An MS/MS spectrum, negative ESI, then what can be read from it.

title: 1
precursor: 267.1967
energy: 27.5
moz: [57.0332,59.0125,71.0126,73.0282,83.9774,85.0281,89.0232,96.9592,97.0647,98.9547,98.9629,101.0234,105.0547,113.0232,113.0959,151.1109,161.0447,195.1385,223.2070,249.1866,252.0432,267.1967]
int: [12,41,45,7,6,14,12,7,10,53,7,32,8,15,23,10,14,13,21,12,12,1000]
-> Tentative composition C16H27O3-.

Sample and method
Study organism: Opuntia dillenii
Acquired on: Q Exactive
Dataset: Reference metabolome of Opuntia dillenii, several tissues, redundant spectra removed
